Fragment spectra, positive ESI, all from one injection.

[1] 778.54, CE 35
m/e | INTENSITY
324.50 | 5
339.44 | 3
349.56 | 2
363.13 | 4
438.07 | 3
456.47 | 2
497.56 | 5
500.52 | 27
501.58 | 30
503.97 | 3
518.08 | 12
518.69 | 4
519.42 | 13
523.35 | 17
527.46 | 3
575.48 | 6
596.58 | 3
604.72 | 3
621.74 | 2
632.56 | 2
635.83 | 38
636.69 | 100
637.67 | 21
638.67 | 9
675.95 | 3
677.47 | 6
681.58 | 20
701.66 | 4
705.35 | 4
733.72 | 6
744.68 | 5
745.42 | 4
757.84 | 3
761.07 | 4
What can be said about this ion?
Ion formula probably C44H77NO8P+. The call may need more than this one scan. RT 2477 s.

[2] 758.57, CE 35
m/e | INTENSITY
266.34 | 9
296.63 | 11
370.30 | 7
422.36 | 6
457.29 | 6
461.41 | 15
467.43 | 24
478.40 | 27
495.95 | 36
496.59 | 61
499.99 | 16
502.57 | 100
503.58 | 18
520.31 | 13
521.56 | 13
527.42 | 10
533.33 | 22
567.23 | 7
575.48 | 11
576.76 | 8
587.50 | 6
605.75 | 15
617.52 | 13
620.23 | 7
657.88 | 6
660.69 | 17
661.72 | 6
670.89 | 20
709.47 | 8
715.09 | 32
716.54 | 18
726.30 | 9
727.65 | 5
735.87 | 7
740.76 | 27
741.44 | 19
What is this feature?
Ion formula probably C42H81NO8P+. The call may need more than this one scan. RT 2478 s.

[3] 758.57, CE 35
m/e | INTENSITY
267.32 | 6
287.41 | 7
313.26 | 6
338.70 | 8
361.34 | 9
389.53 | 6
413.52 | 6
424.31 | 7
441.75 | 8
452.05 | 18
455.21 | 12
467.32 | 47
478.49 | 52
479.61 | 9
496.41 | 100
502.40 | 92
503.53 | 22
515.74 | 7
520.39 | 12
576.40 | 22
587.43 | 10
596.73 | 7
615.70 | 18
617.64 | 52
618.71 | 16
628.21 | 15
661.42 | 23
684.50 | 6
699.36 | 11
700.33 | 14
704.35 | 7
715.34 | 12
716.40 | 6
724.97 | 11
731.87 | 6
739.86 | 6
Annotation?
Ion formula probably C42H81NO8P+. The call may need more than this one scan. RT 2482 s.

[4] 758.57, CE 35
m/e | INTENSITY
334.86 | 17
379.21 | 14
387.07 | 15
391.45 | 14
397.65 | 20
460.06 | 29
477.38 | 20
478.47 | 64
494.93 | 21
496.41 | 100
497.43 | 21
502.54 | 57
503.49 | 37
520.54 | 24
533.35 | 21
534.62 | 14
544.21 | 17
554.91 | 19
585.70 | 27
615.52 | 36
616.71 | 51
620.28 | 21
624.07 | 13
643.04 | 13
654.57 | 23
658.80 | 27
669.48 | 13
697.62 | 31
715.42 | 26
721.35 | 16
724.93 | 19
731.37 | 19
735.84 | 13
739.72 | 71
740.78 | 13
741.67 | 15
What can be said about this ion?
Ion formula probably C42H81NO8P+. The call may need more than this one scan. RT 2480 s.

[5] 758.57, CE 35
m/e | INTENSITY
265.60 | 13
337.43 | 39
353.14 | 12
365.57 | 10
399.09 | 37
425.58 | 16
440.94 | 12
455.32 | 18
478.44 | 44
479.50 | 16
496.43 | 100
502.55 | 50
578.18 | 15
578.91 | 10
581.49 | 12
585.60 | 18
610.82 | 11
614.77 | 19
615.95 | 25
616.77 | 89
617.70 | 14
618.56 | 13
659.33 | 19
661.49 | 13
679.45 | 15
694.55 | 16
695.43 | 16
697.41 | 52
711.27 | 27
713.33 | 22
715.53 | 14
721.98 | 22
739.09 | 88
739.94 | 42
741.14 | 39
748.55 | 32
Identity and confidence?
Ion formula probably C42H81NO8P+. The call may need more than this one scan. RT 2483 s.

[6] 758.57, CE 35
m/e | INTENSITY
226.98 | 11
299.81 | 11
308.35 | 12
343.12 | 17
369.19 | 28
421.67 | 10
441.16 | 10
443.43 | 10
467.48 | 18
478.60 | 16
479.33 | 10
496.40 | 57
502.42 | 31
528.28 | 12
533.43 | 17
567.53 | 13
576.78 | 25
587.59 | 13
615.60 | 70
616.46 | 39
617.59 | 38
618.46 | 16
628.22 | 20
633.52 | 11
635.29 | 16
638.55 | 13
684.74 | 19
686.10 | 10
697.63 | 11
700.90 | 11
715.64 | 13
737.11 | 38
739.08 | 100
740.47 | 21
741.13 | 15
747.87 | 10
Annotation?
Ion formula probably C42H81NO8P+. The call may need more than this one scan. RT 2481 s.

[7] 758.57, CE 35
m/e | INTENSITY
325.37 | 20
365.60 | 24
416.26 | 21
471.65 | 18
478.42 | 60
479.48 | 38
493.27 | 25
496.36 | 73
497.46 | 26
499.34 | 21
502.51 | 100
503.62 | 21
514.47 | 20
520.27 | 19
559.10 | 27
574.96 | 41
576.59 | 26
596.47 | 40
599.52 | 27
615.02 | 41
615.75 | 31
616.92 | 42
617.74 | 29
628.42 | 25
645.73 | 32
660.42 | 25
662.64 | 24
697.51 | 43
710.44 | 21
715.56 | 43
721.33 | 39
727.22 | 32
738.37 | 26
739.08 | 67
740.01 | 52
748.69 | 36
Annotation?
Ion formula probably C42H81NO8P+. The call may need more than this one scan. RT 2478 s.

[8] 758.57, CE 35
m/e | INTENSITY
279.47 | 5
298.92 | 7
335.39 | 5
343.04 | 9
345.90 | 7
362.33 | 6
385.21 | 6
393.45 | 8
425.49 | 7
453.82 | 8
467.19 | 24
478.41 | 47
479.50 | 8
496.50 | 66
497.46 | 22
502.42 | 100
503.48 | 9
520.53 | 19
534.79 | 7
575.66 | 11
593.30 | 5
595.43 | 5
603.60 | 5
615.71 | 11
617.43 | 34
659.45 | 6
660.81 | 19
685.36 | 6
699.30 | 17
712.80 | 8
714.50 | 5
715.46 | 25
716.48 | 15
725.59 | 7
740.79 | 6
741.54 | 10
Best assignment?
Ion formula probably C42H81NO8P+. The call may need more than this one scan. RT 2484 s.

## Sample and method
Listed for the study as a whole: Medicago truncatula, blank sample
Instrument: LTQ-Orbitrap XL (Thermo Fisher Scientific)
Sample: organism: Medicago truncatula; treatment: 34S-labeled; tissue: shoot; cultivar: Jemalong A17
Data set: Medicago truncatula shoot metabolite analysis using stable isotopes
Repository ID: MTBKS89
